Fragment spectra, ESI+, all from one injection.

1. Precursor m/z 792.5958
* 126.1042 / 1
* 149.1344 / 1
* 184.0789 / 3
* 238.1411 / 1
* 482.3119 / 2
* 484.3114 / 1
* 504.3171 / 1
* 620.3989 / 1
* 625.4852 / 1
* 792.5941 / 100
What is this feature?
The ion is C44H83NNaO9+. Another ion of the same compound would help confirm this. RT 9.5 min.

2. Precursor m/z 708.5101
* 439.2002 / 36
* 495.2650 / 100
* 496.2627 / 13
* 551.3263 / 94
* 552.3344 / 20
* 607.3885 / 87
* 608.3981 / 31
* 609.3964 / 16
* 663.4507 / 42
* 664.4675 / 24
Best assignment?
Formula candidates: C37H76NO7P2+ (score 0.13, explains 88%). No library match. RT 10.8 min.

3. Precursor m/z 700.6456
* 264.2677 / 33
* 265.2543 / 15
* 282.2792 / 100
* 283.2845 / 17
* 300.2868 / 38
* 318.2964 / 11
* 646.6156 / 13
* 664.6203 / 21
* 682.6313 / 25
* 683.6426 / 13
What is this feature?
Losses from the precursor: 3 H2O to 646.6156. Likely formula C42H85NO6 ([M+H]+, ion C42H86NO6+). Class: Sphingolipids. Confidence 0.96. RT 11.5 min.

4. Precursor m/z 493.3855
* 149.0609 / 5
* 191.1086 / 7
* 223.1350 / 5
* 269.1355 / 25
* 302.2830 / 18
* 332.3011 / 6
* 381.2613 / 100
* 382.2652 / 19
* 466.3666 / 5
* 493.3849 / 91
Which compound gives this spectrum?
Likely formula C28H54O5 ([M+Na]+, ion C28H54NaO5+). This scan alone may not settle the call. Confidence 0.78. RT 9.5 min.
Possible structures for C28H54O5 [M+Na]+ (probability): 0.17 2-ethylhexyl 6-[6-(2-ethylhexoxy)-6-oxohexoxy]hexanoate, CCCCC(CC)COC(=O)CCCCCOCCCCCC(=O)OCC(CC)CCCC; 0.83 not listed

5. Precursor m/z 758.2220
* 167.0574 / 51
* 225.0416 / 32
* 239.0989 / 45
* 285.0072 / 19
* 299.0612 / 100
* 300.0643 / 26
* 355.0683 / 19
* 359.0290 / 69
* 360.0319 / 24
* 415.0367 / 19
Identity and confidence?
Reads as siloxane background ion. Confidence 0.95. RT 11.6 min.

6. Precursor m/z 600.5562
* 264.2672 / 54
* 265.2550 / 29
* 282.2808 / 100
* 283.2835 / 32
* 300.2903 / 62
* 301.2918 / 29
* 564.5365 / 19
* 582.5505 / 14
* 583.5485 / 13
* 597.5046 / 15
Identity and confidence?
Losses from the precursor: H2O to 582.5505, 2 H2O to 564.5365. Likely formula C36H73NO5 ([M+H]+, ion C36H74NO5+). Confidence 0.90. RT 9.8 min.

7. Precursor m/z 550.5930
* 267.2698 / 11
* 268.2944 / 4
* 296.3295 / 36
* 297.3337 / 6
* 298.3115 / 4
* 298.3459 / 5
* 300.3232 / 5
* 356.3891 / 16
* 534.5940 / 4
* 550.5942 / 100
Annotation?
Best ion formula, uncertain: C37H76NO+. This scan alone may not settle the call. RT 12.0 min.

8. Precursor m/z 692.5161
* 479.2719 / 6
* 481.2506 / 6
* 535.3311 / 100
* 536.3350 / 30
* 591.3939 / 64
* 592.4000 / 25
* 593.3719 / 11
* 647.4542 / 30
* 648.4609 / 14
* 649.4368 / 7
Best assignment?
Formula candidates: C37H75NO8P+ (score 0.16, explains 64%). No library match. RT 10.1 min.

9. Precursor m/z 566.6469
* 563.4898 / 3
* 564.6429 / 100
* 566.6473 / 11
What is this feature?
Reads as inorganic or metal-containing ion. Confidence 0.80. RT 10.9 min.

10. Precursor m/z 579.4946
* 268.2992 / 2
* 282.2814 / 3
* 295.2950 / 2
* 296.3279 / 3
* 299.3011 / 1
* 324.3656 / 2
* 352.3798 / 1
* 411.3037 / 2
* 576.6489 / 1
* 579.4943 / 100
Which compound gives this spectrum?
The ion is C34H68NaO5+. Another ion of the same compound would help confirm this. RT 10.6 min.

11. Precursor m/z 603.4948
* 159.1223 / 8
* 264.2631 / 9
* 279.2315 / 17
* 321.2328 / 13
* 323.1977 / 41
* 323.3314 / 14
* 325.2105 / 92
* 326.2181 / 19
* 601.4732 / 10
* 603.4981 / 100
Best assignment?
Formula: undetermined. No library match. RT 9.5 min.

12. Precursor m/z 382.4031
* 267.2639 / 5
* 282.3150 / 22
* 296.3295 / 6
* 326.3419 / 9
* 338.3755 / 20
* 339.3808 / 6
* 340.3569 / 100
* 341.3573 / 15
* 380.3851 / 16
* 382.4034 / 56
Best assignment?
Losses from the precursor: C3H6 to 340.3569. The ion is C25H52NO+. This scan alone may not settle the call. Confidence 0.97. RT 9.4 min.

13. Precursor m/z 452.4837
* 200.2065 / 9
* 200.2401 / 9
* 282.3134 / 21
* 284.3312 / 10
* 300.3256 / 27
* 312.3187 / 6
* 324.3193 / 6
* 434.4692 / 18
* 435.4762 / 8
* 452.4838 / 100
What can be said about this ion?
Best ion formula, uncertain: C30H62NO+. This scan alone may not settle the call. RT 10.6 min.

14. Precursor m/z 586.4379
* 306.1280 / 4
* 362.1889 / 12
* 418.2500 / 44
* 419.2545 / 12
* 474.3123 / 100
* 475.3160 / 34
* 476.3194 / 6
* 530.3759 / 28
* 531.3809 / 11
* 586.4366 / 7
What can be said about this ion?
Likely formula C36H60NO3P ([M+H]+, ion C36H61NO3P+). Class: Benzene and substituted derivatives. Confidence 0.83. RT 9.7 min.
Possible structures for C36H60NO3P [M+H]+ (probability): 0.11 CCCCN(CCCC)P(=O)(Oc1ccc(C(C)(C)C)cc1C(C)(C)C)Oc1ccc(C(C)(C)C)cc1C(C)(C)C (in silico); 0.03 CC(C)(C)c1cc(C(C)(C)C)c(OP(N)(=O)Oc2c(C(C)(C)C)cc(C(C)(C)C)cc2C(C)(C)C)c(C(C)(C)C)c1 (in silico); 0.86 not listed

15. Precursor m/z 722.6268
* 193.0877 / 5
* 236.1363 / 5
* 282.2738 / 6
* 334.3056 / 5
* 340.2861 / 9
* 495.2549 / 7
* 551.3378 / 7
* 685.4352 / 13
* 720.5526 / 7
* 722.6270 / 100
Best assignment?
The ion is C42H85NNaO6+. Another ion of the same compound would help confirm this. RT 11.5 min.

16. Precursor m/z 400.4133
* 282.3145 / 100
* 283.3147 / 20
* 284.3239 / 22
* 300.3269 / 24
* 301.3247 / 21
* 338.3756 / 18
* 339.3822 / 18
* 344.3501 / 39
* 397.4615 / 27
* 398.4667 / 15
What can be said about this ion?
Best ion formula, uncertain: C25H54NO2+. RT 10.4 min.

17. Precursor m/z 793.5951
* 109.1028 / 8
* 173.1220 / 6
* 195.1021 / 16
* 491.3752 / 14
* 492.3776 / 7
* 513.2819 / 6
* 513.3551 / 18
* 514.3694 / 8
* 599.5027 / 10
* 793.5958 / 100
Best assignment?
Likely formula C48H82O7 ([M+Na]+, ion C48H82NaO7+). This scan alone may not settle the call. Confidence 0.75. RT 10.9 min.

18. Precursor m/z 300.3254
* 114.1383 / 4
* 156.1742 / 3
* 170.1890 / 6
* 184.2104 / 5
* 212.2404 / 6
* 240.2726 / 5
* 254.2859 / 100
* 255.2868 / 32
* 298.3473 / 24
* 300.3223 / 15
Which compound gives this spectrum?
Losses from the precursor: C2H6O to 254.2859. The ion is C19H42NO+. This scan alone may not settle the call. Confidence 0.97. RT 9.4 min.

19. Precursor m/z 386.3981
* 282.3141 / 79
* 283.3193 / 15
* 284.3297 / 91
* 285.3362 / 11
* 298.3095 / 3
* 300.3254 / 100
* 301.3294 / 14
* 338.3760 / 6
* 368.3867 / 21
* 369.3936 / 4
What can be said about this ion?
Best ion formula, uncertain: C24H52NO2+. Another ion of the same compound would help confirm this. RT 9.4 min.

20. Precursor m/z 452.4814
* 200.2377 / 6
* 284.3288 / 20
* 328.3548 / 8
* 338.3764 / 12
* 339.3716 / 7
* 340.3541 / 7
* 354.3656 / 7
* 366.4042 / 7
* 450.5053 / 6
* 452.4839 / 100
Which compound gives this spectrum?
Best ion formula, uncertain: C30H62NO+. This scan alone may not settle the call. RT 11.9 min.

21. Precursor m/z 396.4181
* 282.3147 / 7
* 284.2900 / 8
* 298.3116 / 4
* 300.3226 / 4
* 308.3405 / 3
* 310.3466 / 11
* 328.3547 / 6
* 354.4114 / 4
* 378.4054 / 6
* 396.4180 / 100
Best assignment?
Losses from the precursor: C2H2O to 354.4114. Formula: undetermined. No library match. RT 10.2 min.

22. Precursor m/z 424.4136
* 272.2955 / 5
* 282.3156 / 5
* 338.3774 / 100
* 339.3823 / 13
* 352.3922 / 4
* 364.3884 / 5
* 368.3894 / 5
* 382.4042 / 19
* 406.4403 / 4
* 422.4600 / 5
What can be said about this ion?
Losses from the precursor: C2H2O to 382.4042. Best ion formula, uncertain: C27H54NO2+. Confidence 0.76. RT 10.9 min.

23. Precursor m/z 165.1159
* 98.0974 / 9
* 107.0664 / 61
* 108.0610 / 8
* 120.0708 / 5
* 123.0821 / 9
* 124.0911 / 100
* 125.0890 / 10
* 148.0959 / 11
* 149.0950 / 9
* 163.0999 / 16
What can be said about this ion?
Fragments with one fitting formula: 123.0821 C8H11O+, 98.0974 C6H12N+. Formula: undetermined. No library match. RT 12.3 min.

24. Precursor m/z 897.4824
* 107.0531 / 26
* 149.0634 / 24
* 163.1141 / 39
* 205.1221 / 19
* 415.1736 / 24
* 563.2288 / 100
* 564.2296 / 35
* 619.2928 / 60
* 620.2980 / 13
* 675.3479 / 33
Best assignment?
Best ion formula, uncertain: C53H69O12+. Confidence 0.57. RT 9.7 min.
Possible structures for C53H68O12 [M+H]+ (probability): 0.14 CC(C)(C)c1cc(CCC(=O)OCC(COC(=O)CCc2ccc(O)cc2)(COC(=O)CCc2ccc(O)cc2)COC(=O)CCc2cc(C(C)(C)C)c(O)c(C(C)(C)C)c2)ccc1O (in silico); 0.86 not listed

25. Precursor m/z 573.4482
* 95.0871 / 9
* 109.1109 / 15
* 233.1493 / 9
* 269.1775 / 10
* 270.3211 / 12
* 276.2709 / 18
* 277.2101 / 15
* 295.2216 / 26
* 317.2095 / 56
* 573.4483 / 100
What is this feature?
Fragments with one fitting formula: 95.0871 C7H11+. Formula: undetermined. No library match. RT 9.4 min.

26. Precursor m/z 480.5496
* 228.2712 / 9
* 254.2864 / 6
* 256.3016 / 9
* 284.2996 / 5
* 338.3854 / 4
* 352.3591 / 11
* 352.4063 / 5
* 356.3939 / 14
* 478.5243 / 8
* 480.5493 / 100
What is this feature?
Best ion formula, uncertain: C33H70N+. RT 11.3 min.

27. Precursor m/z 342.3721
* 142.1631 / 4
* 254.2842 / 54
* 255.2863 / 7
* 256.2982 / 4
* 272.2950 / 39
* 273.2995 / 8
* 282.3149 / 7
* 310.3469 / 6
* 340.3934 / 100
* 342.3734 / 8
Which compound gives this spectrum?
Best ion formula, uncertain: C22H48NO+. This spectrum alone may not be enough to confirm it. RT 10.5 min.

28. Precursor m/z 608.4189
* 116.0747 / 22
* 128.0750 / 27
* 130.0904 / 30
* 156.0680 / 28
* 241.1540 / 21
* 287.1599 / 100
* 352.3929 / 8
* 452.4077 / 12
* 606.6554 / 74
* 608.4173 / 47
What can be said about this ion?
Best ion formula, uncertain: C36H60NNaO3P+. Another ion of the same compound would help confirm this. RT 9.7 min.

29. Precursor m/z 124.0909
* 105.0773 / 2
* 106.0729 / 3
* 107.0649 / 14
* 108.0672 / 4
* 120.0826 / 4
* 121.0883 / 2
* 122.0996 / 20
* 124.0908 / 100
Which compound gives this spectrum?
Losses from the precursor: NH3 to 107.0649. Formula: undetermined. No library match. RT 12.2 min.

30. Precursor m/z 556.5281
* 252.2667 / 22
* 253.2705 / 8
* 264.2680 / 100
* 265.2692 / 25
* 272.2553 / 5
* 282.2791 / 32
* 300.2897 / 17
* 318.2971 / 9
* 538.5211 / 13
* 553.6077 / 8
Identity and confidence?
Losses from the precursor: H2O to 538.5211. A weak lead: Cer 34:0;O3, C34H69NO4, [M+H]+. This scan alone may not settle the call. Confidence 0.59. RT 9.5 min.

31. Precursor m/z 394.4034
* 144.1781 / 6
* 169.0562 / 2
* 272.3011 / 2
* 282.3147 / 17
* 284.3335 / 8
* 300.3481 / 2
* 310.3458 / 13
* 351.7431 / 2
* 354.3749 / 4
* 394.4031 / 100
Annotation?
Best ion formula, uncertain: C26H52NO+. RT 10.0 min.

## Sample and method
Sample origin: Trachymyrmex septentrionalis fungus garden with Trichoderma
Instrument: impact
Extract: dichloromethane-methanol 2:1
Material: fungus garden
Treatment: Trichoderma sp. JKS1884
Project: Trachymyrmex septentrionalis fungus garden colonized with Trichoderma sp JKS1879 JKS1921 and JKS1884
